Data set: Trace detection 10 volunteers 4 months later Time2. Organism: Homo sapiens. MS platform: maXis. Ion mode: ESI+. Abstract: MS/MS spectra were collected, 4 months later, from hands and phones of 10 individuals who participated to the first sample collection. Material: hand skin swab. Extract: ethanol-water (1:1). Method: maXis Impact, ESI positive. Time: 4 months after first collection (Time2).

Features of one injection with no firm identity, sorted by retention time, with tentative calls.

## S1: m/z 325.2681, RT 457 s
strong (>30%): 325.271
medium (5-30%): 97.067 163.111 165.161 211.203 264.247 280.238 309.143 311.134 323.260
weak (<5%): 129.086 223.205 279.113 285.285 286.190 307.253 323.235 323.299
The ion is C18H38NaO3+. Another ion of the same compound would help confirm this.

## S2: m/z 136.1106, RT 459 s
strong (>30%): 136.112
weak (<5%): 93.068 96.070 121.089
The ion is C9H14N+. A better scan would help confirm this.
Peak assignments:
  93.068: C7H9+ loss of C2H5N
  136.112: C9H14N+ (precursor)

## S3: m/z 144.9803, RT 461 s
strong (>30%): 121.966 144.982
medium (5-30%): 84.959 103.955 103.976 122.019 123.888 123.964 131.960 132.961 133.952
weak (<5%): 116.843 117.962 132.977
Likely inorganic or metal-containing ion. A better scan would help confirm this.

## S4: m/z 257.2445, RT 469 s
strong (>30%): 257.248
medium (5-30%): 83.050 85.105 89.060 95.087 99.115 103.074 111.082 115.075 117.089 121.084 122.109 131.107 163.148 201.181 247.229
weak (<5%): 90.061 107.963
Best ion formula, uncertain: C16H33O2+. A better scan would help confirm this.

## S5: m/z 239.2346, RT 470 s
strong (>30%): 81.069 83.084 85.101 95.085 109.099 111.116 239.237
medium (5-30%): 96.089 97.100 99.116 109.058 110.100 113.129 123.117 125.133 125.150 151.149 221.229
Likely formula C16H32O2 ([M+H-H2O]+, ion C16H31O+). A better scan would help confirm this.
Structure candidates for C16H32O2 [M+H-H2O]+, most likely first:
  Palmitic acid, CCCCCCCCCCCCCCCC(=O)O (0.38)
  2,3-dimethyltetradecanoic acid, CCCCCCCCCCCC(C)C(C)C(=O)O (0.03)
  not listed (0.59)
Peak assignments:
  81.069: C6H9+
  83.084: C6H11+
  85.101: C6H13+
  95.085: C7H11+
  97.100: C7H13+
  99.116: C7H15+
  111.116: C8H15+
  123.117: C9H15+
  125.133: C9H17+
  151.149: C11H19+ loss of C5H12O
  239.237: C16H31O+ (precursor)

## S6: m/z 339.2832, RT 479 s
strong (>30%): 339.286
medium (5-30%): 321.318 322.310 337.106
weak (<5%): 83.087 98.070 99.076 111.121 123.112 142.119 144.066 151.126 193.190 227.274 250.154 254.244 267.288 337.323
Best ion formula, uncertain: C19H40NaO3+. Another ion of the same compound would help confirm this.

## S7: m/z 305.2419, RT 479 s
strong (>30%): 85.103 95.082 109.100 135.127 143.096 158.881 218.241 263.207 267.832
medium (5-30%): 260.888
The ion is C18H34NaO2+. Another ion of the same compound would help confirm this.

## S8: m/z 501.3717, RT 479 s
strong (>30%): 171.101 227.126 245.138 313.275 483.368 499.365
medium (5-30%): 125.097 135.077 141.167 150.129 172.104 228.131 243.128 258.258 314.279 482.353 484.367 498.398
Best ion formula, uncertain: C28H53O7+.
Peak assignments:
  125.097: C8H13O+
  171.101: C9H15O3+
  227.126: C12H19O4+
  245.138: C12H21O5+
  313.275: C19H37O3+
  483.368: C28H51O6+ loss of H2O

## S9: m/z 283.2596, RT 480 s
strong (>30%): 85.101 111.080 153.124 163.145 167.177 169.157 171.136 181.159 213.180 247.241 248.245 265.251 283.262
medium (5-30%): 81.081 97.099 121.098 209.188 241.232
The ion is C18H35O2+. A better scan would help confirm this. Much of the strong signal is not assigned to this ion.

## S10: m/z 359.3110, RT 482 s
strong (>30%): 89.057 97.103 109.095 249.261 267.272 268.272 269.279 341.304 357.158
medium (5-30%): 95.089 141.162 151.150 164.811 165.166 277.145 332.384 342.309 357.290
Best ion formula, uncertain: C21H43O4+. Much of the strong signal is not assigned to this ion.

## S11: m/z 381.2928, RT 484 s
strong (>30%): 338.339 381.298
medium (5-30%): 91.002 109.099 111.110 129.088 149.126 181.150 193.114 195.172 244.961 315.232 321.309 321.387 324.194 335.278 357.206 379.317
Best ion formula, uncertain: C21H42NaO4+. Another ion of the same compound would help confirm this.

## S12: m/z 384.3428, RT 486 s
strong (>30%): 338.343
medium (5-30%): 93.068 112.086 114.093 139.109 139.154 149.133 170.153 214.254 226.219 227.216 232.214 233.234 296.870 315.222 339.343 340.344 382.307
Best ion formula, uncertain: C23H46NO3+. A better scan would help confirm this.
Peak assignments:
  93.068: C7H9+
  114.093: C6H12NO+
  149.133: C11H17+
  170.153: C10H20NO+
  214.254: C14H32N+
  338.343: C22H44NO+ loss of CH2O2

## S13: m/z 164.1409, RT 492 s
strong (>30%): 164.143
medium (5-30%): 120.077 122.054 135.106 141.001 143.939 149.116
Best ion formula, uncertain: C11H18N+. A better scan would help confirm this.

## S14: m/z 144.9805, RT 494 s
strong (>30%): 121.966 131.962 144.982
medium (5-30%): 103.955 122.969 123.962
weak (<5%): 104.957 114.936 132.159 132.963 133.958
Likely inorganic or metal-containing ion.

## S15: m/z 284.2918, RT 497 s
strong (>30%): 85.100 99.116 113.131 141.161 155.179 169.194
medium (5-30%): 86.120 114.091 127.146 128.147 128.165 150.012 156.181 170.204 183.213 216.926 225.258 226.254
Best ion formula, uncertain: C18H38NO+. A better scan would help confirm this.
Peak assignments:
  85.100: C6H13+
  99.116: C7H15+
  113.131: C8H17+
  114.091: C6H12NO+
  127.146: C9H19+
  155.179: C11H23+
  169.194: C12H25+
  225.258: C16H33+ loss of C2H5NO
  226.254: C15H32N+ loss of C3H6O
